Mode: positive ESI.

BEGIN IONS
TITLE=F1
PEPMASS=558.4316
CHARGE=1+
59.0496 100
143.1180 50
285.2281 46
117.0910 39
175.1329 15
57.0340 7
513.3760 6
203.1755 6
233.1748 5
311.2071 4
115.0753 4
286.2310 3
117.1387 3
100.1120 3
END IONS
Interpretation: Low-mass fragments fit 143.1180 C7H15N2O+, 117.0910 C6H13O2+, 59.0496 C3H7O+, 57.0340 C3H5O+. Eluted at 3.4 min.

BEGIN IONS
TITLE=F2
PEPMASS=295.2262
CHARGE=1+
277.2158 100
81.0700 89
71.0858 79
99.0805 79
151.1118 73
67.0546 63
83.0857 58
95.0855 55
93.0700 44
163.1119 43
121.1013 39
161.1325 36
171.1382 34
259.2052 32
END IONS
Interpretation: A weak lead: FA 18:3;O, C18H30O3, [M+H]+. Estimated probability 0.54. Eluted at 3.5 min.
Assigned peaks: 67.0546 C5H7+; 71.0858 C5H11+; 81.0700 C6H9+; 83.0857 C6H11+; 93.0700 C7H9+; 95.0855 C7H11+; 99.0805 C6H11O+; 121.1013 C9H13+; 151.1118 C10H15O+; 161.1325 C12H17+; 163.1119 C11H15O+; 171.1382 C10H19O2+; 259.2052 C18H27O+ (loss of 2 H2O); 277.2158 C18H29O2+ (loss of H2O)

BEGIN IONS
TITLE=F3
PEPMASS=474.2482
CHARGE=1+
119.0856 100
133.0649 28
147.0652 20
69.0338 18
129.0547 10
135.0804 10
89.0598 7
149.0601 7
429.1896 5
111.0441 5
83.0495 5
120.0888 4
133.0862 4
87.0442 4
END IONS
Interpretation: Formula candidates: C26H36NO7+ (97% of fragment height). Assuming C26H36NO7+: peaks explained: 429.1896 C24H29O7+, 149.0601 C9H9O2+, 147.0652 C6H11O4+, 135.0804 C9H11O+, 133.0649 C9H9O+, 129.0547 C6H9O3+, 119.0856 C9H11+, 111.0441 C6H7O2+, 83.0495 C5H7O+, 69.0338 C4H5O+. Eluted at 3.5 min.

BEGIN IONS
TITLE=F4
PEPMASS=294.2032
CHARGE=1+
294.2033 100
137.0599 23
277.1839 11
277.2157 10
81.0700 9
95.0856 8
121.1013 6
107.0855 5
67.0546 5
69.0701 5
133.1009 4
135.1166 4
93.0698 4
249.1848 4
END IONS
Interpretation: Likely formula C15H29NO3 ([M+Na]+, ion C15H29NNaO3+). Another ion of the same compound would help confirm this. Estimated probability 0.87. Eluted at 3.5 min.
Assigned peaks: 67.0546 C5H7+; 69.0701 C5H9+; 81.0700 C6H9+; 93.0698 C7H9+; 95.0856 C7H11+; 107.0855 C8H11+; 121.1013 C9H13+; 133.1009 C10H13+; 135.1166 C10H15+; 137.0599 C8H9O2+; 294.2033 precursor

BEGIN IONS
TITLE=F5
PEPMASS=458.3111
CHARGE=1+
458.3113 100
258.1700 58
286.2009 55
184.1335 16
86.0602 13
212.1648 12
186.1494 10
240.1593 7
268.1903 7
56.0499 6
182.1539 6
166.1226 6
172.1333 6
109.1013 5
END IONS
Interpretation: Ion formula probably C24H44NO7+. A better scan would help confirm this. Estimated probability 0.72. Eluted at 3.5 min.
Assigned peaks: 56.0499 C3H6N+; 86.0602 C4H8NO+; 109.1013 C8H13+; 166.1226 C10H16NO+; 172.1333 C9H18NO2+; 182.1539 C11H20NO+; 184.1335 C10H18NO2+; 186.1494 C10H20NO2+; 212.1648 C12H22NO2+; 240.1593 C13H22NO3+; 258.1700 C13H24NO4+; 268.1903 C15H26NO3+; 286.2009 C15H28NO4+; 458.3113 precursor

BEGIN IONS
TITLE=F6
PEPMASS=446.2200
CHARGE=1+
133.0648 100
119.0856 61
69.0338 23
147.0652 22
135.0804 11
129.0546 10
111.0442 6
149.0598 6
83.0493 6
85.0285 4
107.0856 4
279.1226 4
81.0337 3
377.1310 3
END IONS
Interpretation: Formula candidates: C21H36NO7S+ (92% of fragment height). Assuming C21H36NO7S+: peaks explained: 149.0598 C9H9O2+, 147.0652 C6H11O4+, 135.0804 C9H11O+, 133.0648 C9H9O+, 129.0546 C6H9O3+, 119.0856 C9H11+, 111.0442 C6H7O2+, 85.0285 C4H5O2+, 83.0493 C5H7O+, 69.0338 C4H5O+. Eluted at 3.5 min.

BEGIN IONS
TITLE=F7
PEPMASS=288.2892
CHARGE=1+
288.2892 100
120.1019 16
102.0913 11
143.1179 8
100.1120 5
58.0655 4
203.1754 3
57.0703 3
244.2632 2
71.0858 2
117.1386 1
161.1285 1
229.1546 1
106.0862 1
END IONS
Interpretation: Likely formula C17H38NO2 ([M]+, ion C17H38NO2+). Estimated probability 0.81. Eluted at 3.5 min.
Assigned peaks: 57.0703 C4H9+; 58.0655 C3H8N+; 71.0858 C5H11+; 100.1120 C6H14N+; 102.0913 C5H12NO+; 106.0862 C4H12NO2+; 120.1019 C5H14NO2+; 244.2632 C15H34NO+ (loss of C2H4O); 288.2892 precursor
Candidates for C17H38NO2 [M]+, with the chance of each: dodecyl-bis(2-hydroxyethyl)-methylazanium, CCCCCCCCCCCC[N+](C)(CCO)CCO 0.50; 2,3-dihydroxypropyl-dodecyl-dimethylazanium, CCCCCCCCCCCC[N+](C)(C)CC(O)CO 0.06; not listed 0.44

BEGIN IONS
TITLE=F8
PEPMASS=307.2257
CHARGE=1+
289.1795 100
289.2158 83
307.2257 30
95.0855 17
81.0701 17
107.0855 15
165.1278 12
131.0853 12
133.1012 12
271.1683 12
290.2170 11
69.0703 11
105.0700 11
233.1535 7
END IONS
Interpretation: The ion is C19H31O3+. Estimated probability 1.00. Eluted at 3.5 min.
Assigned peaks: 69.0703 C5H9+; 81.0701 C6H9+; 95.0855 C7H11+; 105.0700 C8H9+; 107.0855 C8H11+; 131.0853 C10H11+; 133.1012 C10H13+; 165.1278 C11H17O+; 233.1535 C15H21O2+ (loss of C4H10O); 289.2158 C19H29O2+ (loss of H2O); 307.2257 precursor

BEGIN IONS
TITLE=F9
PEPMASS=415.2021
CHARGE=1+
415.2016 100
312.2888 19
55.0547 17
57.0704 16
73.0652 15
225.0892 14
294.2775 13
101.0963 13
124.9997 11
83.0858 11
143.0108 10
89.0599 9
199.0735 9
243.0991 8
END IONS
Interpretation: Low-mass fragments fit 101.0963 C6H13O+, 89.0599 C4H9O2+, 83.0858 C6H11+, 73.0652 C4H9O+, 57.0704 C4H9+, 55.0547 C4H7+. Eluted at 3.5 min.

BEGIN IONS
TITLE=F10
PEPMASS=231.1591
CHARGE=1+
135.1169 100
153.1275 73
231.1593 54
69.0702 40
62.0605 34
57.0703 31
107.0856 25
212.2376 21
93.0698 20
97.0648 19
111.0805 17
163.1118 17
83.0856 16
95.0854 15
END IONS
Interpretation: [M+H]+ of C12H22O4; a weak lead is 11-methoxy-11-oxoundecanoic acid, COC(=O)CCCCCCCCCC(=O)O or something close to it. Estimated probability 0.51. Eluted at 3.5 min.
Assigned peaks: 57.0703 C4H9+; 69.0702 C5H9+; 83.0856 C6H11+; 93.0698 C7H9+; 95.0854 C7H11+; 97.0648 C6H9O+; 107.0856 C8H11+; 111.0805 C7H11O+; 135.1169 C10H15+ (loss of C2H8O4); 153.1275 C10H17O+ (loss of C2H6O3); 163.1118 C11H15O+ (loss of CH8O3); 231.1593 precursor
Candidates for C12H22O4 [M+H]+, with the chance of each: 11-methoxy-11-oxoundecanoic acid, COC(=O)CCCCCCCCCC(=O)O 0.22; Dodecanedioic acid, O=C(O)CCCCCCCCCCC(=O)O 0.13; not listed 0.65

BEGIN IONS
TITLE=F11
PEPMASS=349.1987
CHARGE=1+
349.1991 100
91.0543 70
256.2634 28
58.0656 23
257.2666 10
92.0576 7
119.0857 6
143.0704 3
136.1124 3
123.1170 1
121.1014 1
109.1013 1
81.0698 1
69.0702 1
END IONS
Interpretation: Likely formula C18H30O5 ([M+Na]+, ion C18H30NaO5+). Estimated probability 0.78. Eluted at 3.5 min.
Assigned peaks: 91.0543 C7H7+; 119.0857 C9H11+; 143.0704 C7H11O3+; 349.1991 precursor

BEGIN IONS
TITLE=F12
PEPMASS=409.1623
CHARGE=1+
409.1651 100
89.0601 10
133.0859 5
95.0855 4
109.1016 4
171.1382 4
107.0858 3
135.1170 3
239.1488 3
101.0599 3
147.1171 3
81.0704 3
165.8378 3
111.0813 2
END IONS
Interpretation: Formula candidates: C17H30O9P+ (82% of fragment height); C22H26NaO6+ (82% of fragment height). The first would be C17H29O9P as [M+H]+. Assuming C17H30O9P+: fragments: 239.1488 C10H23O6+, 171.1382 C10H19O2+, 147.1171 C11H15+, 135.1170 C10H15+, 133.0859 C6H13O3+, 111.0813 C7H11O+, 109.1016 C8H13+, 107.0858 C8H11+, 101.0599 C5H9O2+, 95.0855 C7H11+, 89.0601 C4H9O2+, 81.0704 C6H9+. Eluted at 3.6 min.

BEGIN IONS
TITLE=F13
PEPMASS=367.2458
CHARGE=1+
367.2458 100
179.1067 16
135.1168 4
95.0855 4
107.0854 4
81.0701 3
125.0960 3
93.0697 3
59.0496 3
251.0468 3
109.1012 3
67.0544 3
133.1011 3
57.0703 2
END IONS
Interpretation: Ion formula probably C21H35O5+. A better scan would help confirm this. Estimated probability 0.59. Eluted at 3.6 min.
Assigned peaks: 57.0703 C4H9+; 59.0496 C3H7O+; 67.0544 C5H7+; 81.0701 C6H9+; 93.0697 C7H9+; 95.0855 C7H11+; 107.0854 C8H11+; 109.1012 C8H13+; 125.0960 C8H13O+; 133.1011 C10H13+; 135.1168 C10H15+; 179.1067 C11H15O2+; 367.2458 precursor

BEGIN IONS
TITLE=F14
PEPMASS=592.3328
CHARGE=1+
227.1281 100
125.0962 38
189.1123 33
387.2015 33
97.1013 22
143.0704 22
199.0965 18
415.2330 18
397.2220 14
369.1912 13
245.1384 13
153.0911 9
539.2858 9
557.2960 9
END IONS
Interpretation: Ion formula probably C28H50NO12+. Eluted at 3.6 min.
Assigned peaks: 97.1013 C7H13+; 125.0962 C8H13O+; 143.0704 C7H11O3+; 153.0911 C9H13O2+; 189.1123 C9H17O4+; 199.0965 C10H15O4+; 227.1281 C12H19O4+; 245.1384 C12H21O5+; 369.1912 C19H29O7+; 387.2015 C19H31O8+; 397.2220 C21H33O7+; 415.2330 C21H35O8+; 539.2858 C28H43O10+ (loss of 2 H2O + NH3); 557.2960 C28H45O11+ (loss of H2O + NH3)

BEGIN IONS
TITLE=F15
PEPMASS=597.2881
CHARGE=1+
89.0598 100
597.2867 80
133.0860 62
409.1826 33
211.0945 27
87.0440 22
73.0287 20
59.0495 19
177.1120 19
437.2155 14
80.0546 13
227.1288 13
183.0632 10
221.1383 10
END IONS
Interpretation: Likely formula C28H46O12 ([M+Na]+, ion C28H46NaO12+). Estimated probability 0.87. Eluted at 3.6 min.
Assigned peaks: 59.0495 C3H7O+; 73.0287 C3H5O2+; 87.0440 C4H7O2+; 89.0598 C4H9O2+; 133.0860 C6H13O3+; 177.1120 C8H17O4+; 183.0632 C7H12NaO4+; 211.0945 C9H16NaO4+; 221.1383 C10H21O5+; 227.1288 C12H19O4+; 409.1826 C19H30NaO8+; 597.2867 precursor

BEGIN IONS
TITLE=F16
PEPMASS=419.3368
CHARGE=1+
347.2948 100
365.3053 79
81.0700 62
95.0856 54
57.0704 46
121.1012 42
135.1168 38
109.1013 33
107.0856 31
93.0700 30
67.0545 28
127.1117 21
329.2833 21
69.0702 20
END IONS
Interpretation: Ion formula probably C23H47O6+. Another ion of the same compound would help confirm this. Estimated probability 0.77. Eluted at 3.6 min.
Assigned peaks: 57.0704 C4H9+; 67.0545 C5H7+; 69.0702 C5H9+; 81.0700 C6H9+; 93.0700 C7H9+; 95.0856 C7H11+; 107.0856 C8H11+; 109.1013 C8H13+; 121.1012 C9H13+; 127.1117 C8H15O+; 135.1168 C10H15+; 329.2833 C23H37O+ (loss of H10O5); 347.2948 C23H39O2+ (loss of H8O4); 365.3053 C23H41O3+ (loss of 3 H2O)

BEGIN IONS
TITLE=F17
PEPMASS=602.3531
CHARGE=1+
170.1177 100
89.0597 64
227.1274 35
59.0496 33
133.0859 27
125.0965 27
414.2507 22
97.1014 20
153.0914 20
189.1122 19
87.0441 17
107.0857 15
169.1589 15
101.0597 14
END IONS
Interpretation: Ion formula probably C30H52NO11+. Estimated probability 0.57. Eluted at 3.6 min.
Assigned peaks: 59.0496 C3H7O+; 87.0441 C4H7O2+; 89.0597 C4H9O2+; 97.1014 C7H13+; 101.0597 C5H9O2+; 107.0857 C8H11+; 125.0965 C8H13O+; 133.0859 C6H13O3+; 153.0914 C9H13O2+; 169.1589 C11H21O+; 170.1177 C9H16NO2+; 189.1122 C9H17O4+; 227.1274 C12H19O4+; 414.2507 C21H36NO7+

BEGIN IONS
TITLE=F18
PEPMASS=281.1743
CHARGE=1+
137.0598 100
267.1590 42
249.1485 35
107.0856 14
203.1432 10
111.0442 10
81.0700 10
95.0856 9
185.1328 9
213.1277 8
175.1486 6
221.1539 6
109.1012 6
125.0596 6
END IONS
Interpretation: Likely formula C16H24O4 ([M+H]+, ion C16H25O4+). Estimated probability 0.86. Eluted at 3.6 min.
Assigned peaks: 81.0700 C6H9+; 95.0856 C7H11+; 107.0856 C8H11+; 109.1012 C8H13+; 111.0442 C6H7O2+; 125.0596 C7H9O2+; 137.0598 C8H9O2+; 175.1486 C13H19+; 185.1328 C14H17+ (loss of C2H8O4); 203.1432 C14H19O+ (loss of C2H6O3); 213.1277 C15H17O+ (loss of CH8O3); 221.1539 C14H21O2+ (loss of C2H4O2); 249.1485 C15H21O3+ (loss of CH4O); 267.1590 C15H23O4+ (loss of CH2)

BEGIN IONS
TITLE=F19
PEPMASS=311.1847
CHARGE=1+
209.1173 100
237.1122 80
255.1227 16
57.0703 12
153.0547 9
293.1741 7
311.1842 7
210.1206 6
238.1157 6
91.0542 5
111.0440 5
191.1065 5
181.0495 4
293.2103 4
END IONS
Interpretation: Likely formula C17H26O5 ([M+H]+, ion C17H27O5+). Estimated probability 0.88. Eluted at 3.6 min.
Assigned peaks: 57.0703 C4H9+; 91.0542 C7H7+; 111.0440 C6H7O2+; 153.0547 C8H9O3+; 181.0495 C9H9O4+; 191.1065 C12H15O2+; 209.1173 C12H17O3+; 237.1122 C13H17O4+ (loss of C4H10O); 255.1227 C13H19O5+ (loss of C4H8); 293.1741 C17H25O4+ (loss of H2O); 311.1842 precursor

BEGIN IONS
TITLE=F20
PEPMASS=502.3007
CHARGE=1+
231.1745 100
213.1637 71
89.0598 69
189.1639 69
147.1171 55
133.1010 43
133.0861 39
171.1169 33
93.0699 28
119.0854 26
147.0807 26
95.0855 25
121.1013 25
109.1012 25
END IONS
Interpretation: A weak lead: MGMG 16:4, C25H40O9, [M+NH4]+. Estimated probability 0.50. Eluted at 3.6 min.
Assigned peaks: 89.0598 C4H9O2+; 93.0699 C7H9+; 95.0855 C7H11+; 109.1012 C8H13+; 119.0854 C9H11+; 121.1013 C9H13+; 133.0861 C6H13O3+; 133.1010 C10H13+; 147.0807 C10H11O+; 147.1171 C11H15+; 171.1169 C13H15+; 189.1639 C14H21+; 213.1637 C16H21+; 231.1745 C16H23O+

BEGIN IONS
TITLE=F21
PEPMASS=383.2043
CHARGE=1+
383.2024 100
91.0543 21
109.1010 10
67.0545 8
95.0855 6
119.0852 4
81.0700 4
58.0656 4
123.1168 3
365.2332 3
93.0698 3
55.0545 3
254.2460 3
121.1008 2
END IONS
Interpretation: Likely formula C18H32O7 ([M+Na]+, ion C18H32NaO7+). A better scan would help confirm this. Estimated probability 0.85. Eluted at 3.7 min.
Assigned peaks: 55.0545 C4H7+; 67.0545 C5H7+; 81.0700 C6H9+; 91.0543 C7H7+; 93.0698 C7H9+; 95.0855 C7H11+; 109.1010 C8H13+; 119.0852 C9H11+; 121.1008 C9H13+; 123.1168 C9H15+; 383.2024 precursor
Candidates for C18H32O7 [M+Na]+, with the chance of each: CC1OC(OC2CCC(OC3CCC(O)OC3C)OC2C)CCC1O 0.04; Stagonosporaic acid B, CCC(C)C(O)C(=O)OC(C(=O)OC(C(=O)O)C(C)CC)C(C)CC 0.04; CCCC(O)CC(=O)OC(CCC)CC(=O)OC(CCC)CC(=O)O (in silico) 0.04; not listed 0.88

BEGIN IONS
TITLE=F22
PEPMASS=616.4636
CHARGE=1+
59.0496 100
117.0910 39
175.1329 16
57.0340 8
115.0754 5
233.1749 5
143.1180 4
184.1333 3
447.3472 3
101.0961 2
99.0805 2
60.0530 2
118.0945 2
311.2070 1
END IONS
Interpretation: [M+NH4]+ of C30H62O11, probably PPG (10), CC(O)COC(C)COC(C)COC(C)COC(C)COC(C)COC(C)COC(C)COC(C)COC(C)CO. Likely class: Organooxygen compounds. Estimated probability 0.81. Eluted at 3.7 min.
Assigned peaks: 57.0340 C3H5O+; 59.0496 C3H7O+; 115.0754 C6H11O2+; 117.0910 C6H13O2+; 175.1329 C9H19O3+; 233.1749 C12H25O4+
Candidates for C30H62O11 [M+NH4]+, with the chance of each: PPG (10), CC(O)COC(C)COC(C)COC(C)COC(C)COC(C)COC(C)COC(C)COC(C)COC(C)CO 0.81; CC(O)COC(C)COC(C)COC(C)COC(C)COCC(C)OCC(C)OCC(C)OCC(C)OCC(C)O 0.06; not listed 0.13

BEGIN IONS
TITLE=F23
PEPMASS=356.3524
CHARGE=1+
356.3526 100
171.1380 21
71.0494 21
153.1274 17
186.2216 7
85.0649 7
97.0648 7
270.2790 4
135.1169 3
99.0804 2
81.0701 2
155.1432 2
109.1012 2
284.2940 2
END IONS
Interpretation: Ion formula probably C22H46NO2+. A better scan would help confirm this. Estimated probability 0.75. Eluted at 3.7 min.
Assigned peaks: 71.0494 C4H7O+; 81.0701 C6H9+; 85.0649 C5H9O+; 97.0648 C6H9O+; 99.0804 C6H11O+; 109.1012 C8H13+; 135.1169 C10H15+; 153.1274 C10H17O+; 155.1432 C10H19O+; 171.1380 C10H19O2+; 186.2216 C12H28N+; 270.2790 C17H36NO+ (loss of C5H10O); 284.2940 C18H38NO+ (loss of C4H8O); 356.3526 precursor

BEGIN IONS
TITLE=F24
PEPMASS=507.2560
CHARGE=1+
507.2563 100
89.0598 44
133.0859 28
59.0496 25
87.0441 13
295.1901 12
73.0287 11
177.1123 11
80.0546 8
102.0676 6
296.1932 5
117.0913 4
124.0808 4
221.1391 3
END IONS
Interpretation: Ion formula probably C25H40NaO9+. Another ion of the same compound would help confirm this. Estimated probability 0.72. Eluted at 3.7 min.
Assigned peaks: 59.0496 C3H7O+; 73.0287 C3H5O2+; 87.0441 C4H7O2+; 89.0598 C4H9O2+; 117.0913 C6H13O2+; 133.0859 C6H13O3+; 177.1123 C8H17O4+; 221.1391 C10H21O5+; 295.1901 C17H27O4+; 507.2563 precursor

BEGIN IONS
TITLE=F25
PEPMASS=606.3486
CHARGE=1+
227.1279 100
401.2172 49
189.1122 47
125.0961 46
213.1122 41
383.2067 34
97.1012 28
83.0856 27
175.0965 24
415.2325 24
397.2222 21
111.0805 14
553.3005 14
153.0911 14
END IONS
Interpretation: Ion formula probably C29H52NO12+. Eluted at 3.7 min.
Assigned peaks: 83.0856 C6H11+; 97.1012 C7H13+; 111.0805 C7H11O+; 125.0961 C8H13O+; 153.0911 C9H13O2+; 175.0965 C8H15O4+; 189.1122 C9H17O4+; 213.1122 C11H17O4+; 227.1279 C12H19O4+; 383.2067 C20H31O7+; 397.2222 C21H33O7+; 401.2172 C20H33O8+; 415.2325 C21H35O8+; 553.3005 C29H45O10+ (loss of 2 H2O + NH3)

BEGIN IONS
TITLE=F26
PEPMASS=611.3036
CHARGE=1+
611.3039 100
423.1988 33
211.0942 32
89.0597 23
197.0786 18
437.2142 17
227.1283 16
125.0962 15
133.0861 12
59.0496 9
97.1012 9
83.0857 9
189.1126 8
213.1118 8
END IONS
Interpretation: Ion formula probably C29H48NaO12+. Eluted at 3.7 min.
Assigned peaks: 59.0496 C3H7O+; 83.0857 C6H11+; 89.0597 C4H9O2+; 97.1012 C7H13+; 125.0962 C8H13O+; 133.0861 C6H13O3+; 189.1126 C9H17O4+; 197.0786 C8H14NaO4+; 211.0942 C9H16NaO4+; 213.1118 C11H17O4+; 227.1283 C12H19O4+; 423.1988 C20H32NaO8+; 437.2142 C21H34NaO8+; 611.3039 precursor

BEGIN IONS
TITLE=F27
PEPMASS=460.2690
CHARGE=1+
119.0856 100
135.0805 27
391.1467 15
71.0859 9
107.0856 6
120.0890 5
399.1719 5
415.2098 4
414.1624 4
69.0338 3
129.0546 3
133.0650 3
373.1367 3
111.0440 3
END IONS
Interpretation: Low-mass fragments fit 135.0805 C9H11O+, 119.0856 C9H11+, 107.0856 C8H11+, 71.0859 C5H11+. Formula candidates: C26H38NO6+ (71% of fragment height). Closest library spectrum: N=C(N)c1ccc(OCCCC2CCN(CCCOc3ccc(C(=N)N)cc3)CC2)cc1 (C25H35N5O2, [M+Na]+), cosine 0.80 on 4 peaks; too weak to name it. Eluted at 3.7 min.

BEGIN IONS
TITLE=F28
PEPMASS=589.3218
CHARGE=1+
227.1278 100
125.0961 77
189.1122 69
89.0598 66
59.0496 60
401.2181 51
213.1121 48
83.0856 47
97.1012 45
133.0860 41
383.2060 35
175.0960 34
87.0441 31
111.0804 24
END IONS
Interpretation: Ion formula probably C29H49O12+. Eluted at 3.7 min.
Assigned peaks: 59.0496 C3H7O+; 83.0856 C6H11+; 87.0441 C4H7O2+; 89.0598 C4H9O2+; 97.1012 C7H13+; 111.0804 C7H11O+; 125.0961 C8H13O+; 133.0860 C6H13O3+; 175.0960 C8H15O4+; 189.1122 C9H17O4+; 213.1121 C11H17O4+; 227.1278 C12H19O4+; 383.2060 C20H31O7+; 401.2181 C20H33O8+

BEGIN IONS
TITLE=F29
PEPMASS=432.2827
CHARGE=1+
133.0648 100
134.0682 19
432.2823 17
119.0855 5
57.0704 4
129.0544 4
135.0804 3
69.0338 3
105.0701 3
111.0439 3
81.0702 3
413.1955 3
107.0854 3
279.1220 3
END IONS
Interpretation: [M+NH4]+ of C18H38O10; best candidate, uncertain: Nonaethylene glycol, OCCOCCOCCOCCOCCOCCOCCOCCOCCO. A better scan would help confirm this. Estimated probability 0.63. Eluted at 3.7 min.
Assigned peaks: 119.0855 C9H11+; 133.0648 C9H9O+; 432.2823 precursor
Candidates for C18H38O10 [M+NH4]+, with the chance of each: Nonaethylene glycol, OCCOCCOCCOCCOCCOCCOCCOCCOCCO 0.63; not listed 0.37

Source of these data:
Source given for the study: environmental samples
MS platform: Q Exactive
Preparation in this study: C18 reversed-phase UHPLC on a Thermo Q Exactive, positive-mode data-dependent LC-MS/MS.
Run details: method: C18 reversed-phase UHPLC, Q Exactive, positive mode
Project: EMP 500 Metabolomics
